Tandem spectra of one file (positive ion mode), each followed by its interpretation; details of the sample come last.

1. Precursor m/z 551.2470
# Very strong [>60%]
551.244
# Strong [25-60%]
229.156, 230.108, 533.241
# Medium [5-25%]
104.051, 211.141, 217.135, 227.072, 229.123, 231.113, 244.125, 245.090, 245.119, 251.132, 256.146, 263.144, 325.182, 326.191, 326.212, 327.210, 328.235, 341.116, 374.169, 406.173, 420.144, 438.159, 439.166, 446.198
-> Mass differences fit H2O to 533.241. Elutes at 3.9 min.

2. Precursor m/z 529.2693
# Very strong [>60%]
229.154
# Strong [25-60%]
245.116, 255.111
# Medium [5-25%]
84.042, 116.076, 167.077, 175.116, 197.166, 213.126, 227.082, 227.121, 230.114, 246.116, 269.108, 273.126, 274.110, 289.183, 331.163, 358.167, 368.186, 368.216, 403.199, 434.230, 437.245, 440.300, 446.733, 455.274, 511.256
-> Candidate ion formulas, none certain: C29H41N2O5S+ 0.09. Mass differences fit H2O to 511.256, C2H2O3 to 455.274. Elutes at 3.9 min.

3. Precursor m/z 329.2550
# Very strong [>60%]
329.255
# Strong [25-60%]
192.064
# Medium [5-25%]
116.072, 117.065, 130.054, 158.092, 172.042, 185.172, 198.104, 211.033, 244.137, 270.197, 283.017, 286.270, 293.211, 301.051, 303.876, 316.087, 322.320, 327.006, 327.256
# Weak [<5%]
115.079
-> Best ion formula, uncertain: C16H33N4O3+. A better scan would help confirm this. Elutes at 4.0 min.

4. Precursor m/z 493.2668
# Very strong [>60%]
194.118 [C11H16NO2+], 223.145 [C12H19N2O2+], 279.132, 493.267
# Strong [25-60%]
229.154 [C11H21N2O3+], 269.151, 376.185 [C19H26N3O5+]
# Medium [5-25%]
86.096 [C5H12N+], 102.055 [C4H8NO2+], 116.070 [C5H10NO2+], 137.075, 195.118 [C15H15+], 215.137 [C10H19N2O3+], 224.152, 247.141, 251.143 [C18H19O+], 259.123, 280.140 [C11H22NO7+], 310.140 [C14H20N3O5+], 314.194, 348.200 [C16H30NO7+], 377.187, 394.197 [C19H28N3O6+ (C5H9NO lost)], 447.259 [C23H35N4O5+ (CH2O2 lost)], 448.265, 475.257 [C24H35N4O6+ (H2O lost)], 478.743, 491.261
-> Likely formula C24H36N4O7 ([M+H]+, ion C24H37N4O7+). A better scan would help confirm this. Elutes at 4.0 min.

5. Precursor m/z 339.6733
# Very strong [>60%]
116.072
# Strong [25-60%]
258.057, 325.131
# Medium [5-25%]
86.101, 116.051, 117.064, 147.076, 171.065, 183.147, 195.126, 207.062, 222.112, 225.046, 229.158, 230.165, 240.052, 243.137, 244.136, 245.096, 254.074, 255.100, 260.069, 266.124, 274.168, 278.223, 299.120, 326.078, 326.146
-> Small ions: 117.064 C4H9N2O2+, 116.072 C5H10NO2+. Elutes at 4.0 min.

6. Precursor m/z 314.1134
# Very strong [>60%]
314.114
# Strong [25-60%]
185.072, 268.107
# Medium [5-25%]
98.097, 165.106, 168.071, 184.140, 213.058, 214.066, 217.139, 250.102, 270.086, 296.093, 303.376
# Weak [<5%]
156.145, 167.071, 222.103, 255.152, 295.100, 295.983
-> Best ion formula, uncertain: C16H16N3O4+. A better scan would help confirm this. Elutes at 4.0 min.

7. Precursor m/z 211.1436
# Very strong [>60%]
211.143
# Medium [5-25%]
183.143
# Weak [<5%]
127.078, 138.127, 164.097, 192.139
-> Best ion formula, uncertain: C11H19N2O2+. Elutes at 4.1 min.

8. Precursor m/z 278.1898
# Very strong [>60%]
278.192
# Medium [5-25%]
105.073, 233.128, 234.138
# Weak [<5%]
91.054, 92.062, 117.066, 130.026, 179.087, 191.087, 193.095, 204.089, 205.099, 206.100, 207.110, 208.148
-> Ion formula C20H24N+; adduct and structure open. A better scan would help confirm this. Elutes at 4.1 min.

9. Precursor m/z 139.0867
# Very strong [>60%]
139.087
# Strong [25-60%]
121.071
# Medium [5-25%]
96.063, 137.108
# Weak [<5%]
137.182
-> Best ion formula, uncertain: C7H11N2O+. Elutes at 4.2 min.

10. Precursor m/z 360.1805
# Very strong [>60%]
360.177 [precursor]
# Medium [5-25%]
98.061 [C5H8NO+], 103.040 [C4H7O3+], 116.069 [C5H10NO2+], 147.082 [C10H11O+], 155.074, 168.080 [C12H10N+], 170.058 [C11H8NO+], 194.093, 202.125, 203.129 [C10H19O4+], 214.084, 230.118 [C14H16NO2+], 254.153 [C17H20NO+], 258.142, 259.152, 270.105, 270.147 [C17H20NO2+ (C3H6O3 lost)], 271.145, 282.154, 283.161, 284.161, 296.155, 300.153, 309.181, 312.160 [C19H22NO3+ (CH4O2 lost)], 314.172 [C19H24NO3+ (CH2O2 lost)], 324.161 [C20H22NO3+ (2 H2O lost)]
-> Best ion formula, uncertain: C20H26NO5+. Elutes at 4.2 min.

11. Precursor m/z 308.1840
# Very strong [>60%]
182.082 [C9H12NO3+]
# Strong [25-60%]
136.077 [C8H10NO+], 308.185 [precursor]
# Medium [5-25%]
104.057, 123.031, 132.105, 147.043 [C9H7O2+], 151.088, 165.060, 236.183, 243.092, 262.177 [C16H24NO2+ (CH2O2 lost)], 263.129 [C15H19O4+ (C2H7N lost)], 263.202
# Weak [<5%]
208.063, 290.160, 306.223
-> Tentatively Tyr-C8:0, CCCCCCCC(=O)NC(Cc1ccc(O)cc1)C(=O)O or a related isomer (C17H25NO4, [M+H]+). Class: Carboxylic acids and derivatives. Elutes at 4.3 min.
Possible structures for C17H25NO4 [M+H]+ (probability): Tyr-C8:0, CCCCCCCC(=O)NC(Cc1ccc(O)cc1)C(=O)O (24%); other (76%)

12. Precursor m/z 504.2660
# Very strong [>60%]
229.155 [C11H21N2O3+]
# Medium [5-25%]
86.091, 116.063, 120.082 [C8H10N+], 189.141, 207.126, 219.110, 231.154, 243.115, 245.118 [C15H17O3+], 245.140, 247.179 [C15H23N2O+], 249.165 [C19H21+], 263.142, 277.143 [C16H21O4+], 281.157 [C12H25O7+], 289.188, 324.194, 330.133 [C18H20NO5+], 334.166 [C18H24NO5+], 343.170 [C24H23O2+], 355.197, 373.188, 380.202 [C20H30NO6+], 425.132, 479.272, 483.052, 486.238
-> Best ion formula, uncertain: C26H38N3O7+. A better scan would help confirm this. Elutes at 4.4 min.
Possible structures for C26H37N3O7 [M+H]+ (probability): CCC(C)C(NC(=O)C1CCCN1C(=O)C(NC(=O)c1ccccc1OC(C)=O)C(C)CC)C(=O)O (10%); other (90%)

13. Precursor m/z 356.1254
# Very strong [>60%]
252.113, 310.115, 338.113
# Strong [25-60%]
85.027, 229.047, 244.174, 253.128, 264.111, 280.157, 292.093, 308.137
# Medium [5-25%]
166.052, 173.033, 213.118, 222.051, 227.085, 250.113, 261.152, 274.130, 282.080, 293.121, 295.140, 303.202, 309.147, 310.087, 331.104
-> Mass differences fit H2O to 338.113, C2H6O to 310.087, C5H7NO3 to 227.085. Elutes at 4.4 min.

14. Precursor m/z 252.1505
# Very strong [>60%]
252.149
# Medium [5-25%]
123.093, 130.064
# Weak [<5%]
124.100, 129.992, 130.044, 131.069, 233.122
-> Ion formula C16H18N3+; adduct and structure open. A better scan would help confirm this. Elutes at 4.4 min.

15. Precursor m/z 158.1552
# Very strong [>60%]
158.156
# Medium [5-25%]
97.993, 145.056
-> Best ion formula, uncertain: C9H20NO+. A better scan would help confirm this. Elutes at 4.4 min.

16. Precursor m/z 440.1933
# Very strong [>60%]
280.145 [C17H18N3O+]
# Strong [25-60%]
281.148, 308.141 [C18H18N3O2+], 440.187 [precursor]
# Medium [5-25%]
130.052, 162.103 [C9H12N3+], 167.055 [C6H7N4O2+], 171.114 [C8H15N2O2+], 185.030 [C5H5N4O4+], 185.072 [C11H9N2O+], 213.067 [C12H9N2O2+], 229.157, 230.162, 240.075, 248.125, 269.156 [C18H21O2+], 280.109, 309.121, 310.124, 310.153, 361.182, 370.196, 418.261, 438.210
# Weak [<5%]
184.074 [C12H10NO+], 195.051 [C7H7N4O3+], 256.146 [C15H18N3O+], 291.188 [C20H23N2+]
-> Likely formula C22H25N5O5 ([M+H]+, ion C22H26N5O5+). A better scan would help confirm this. Elutes at 4.4 min.
Possible structures for C22H25N5O5 [M+H]+ (probability): CC(C)CC(NC(=O)c1cc2c(cn1)[nH]c1ccccc12)C(=O)NC(CC(N)=O)C(=O)O (in silico) (13%); other (87%)

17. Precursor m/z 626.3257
# Very strong [>60%]
183.148 [C10H19N2O+], 229.152 [C11H21N2O3+], 511.267
# Strong [25-60%]
326.200, 344.180, 398.183 [C20H24N5O4+], 626.326 [precursor]
# Medium [5-25%]
120.056 [C6H6N3+], 171.149 [C9H19N2O+], 176.107 [C11H14NO+], 199.101, 211.157, 244.132, 244.148, 245.059, 245.113, 283.160 [C9H23N4O6+], 285.126, 329.169, 339.145, 360.194, 383.239, 396.132 [C19H18N5O5+], 407.164, 560.344, 602.559, 610.361, 623.038
-> Likely formula C31H43N7O7 ([M+H]+, ion C31H44N7O7+). A better scan would help confirm this. Elutes at 4.5 min.

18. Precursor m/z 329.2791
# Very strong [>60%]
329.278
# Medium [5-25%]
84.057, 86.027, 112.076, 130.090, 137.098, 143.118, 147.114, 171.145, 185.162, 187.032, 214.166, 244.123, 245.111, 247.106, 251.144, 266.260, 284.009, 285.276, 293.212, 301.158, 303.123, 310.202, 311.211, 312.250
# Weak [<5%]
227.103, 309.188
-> Best ion formula, uncertain: C18H37N2O3+. A better scan would help confirm this. Elutes at 4.5 min.

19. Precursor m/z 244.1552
# Very strong [>60%]
198.148 [C11H20NO2+ (CH2O2 lost)]
# Strong [25-60%]
244.154 [precursor]
# Medium [5-25%]
86.100, 91.050, 109.101 [C8H13+], 120.084, 132.103 [C6H14NO2+], 171.152, 180.994, 183.173, 190.029, 198.090, 198.958, 199.145, 200.150, 202.041, 209.149, 217.132, 226.138
# Weak [<5%]
147.067
-> Best ion formula, uncertain: C12H22NO4+. Elutes at 4.5 min.

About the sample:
Organism or sample type: Staphylococcus saprophyticus
MS platform: maXis
Study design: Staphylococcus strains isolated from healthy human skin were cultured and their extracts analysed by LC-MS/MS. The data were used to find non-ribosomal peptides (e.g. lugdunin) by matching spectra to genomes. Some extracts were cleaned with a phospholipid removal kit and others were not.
Material: bacterial culture supernatant extract
Extract: methanol
Medium: Tryptic Soy Broth
Setting: healthy human skin isolate
Study: Staphylococcus healthy skin isolates
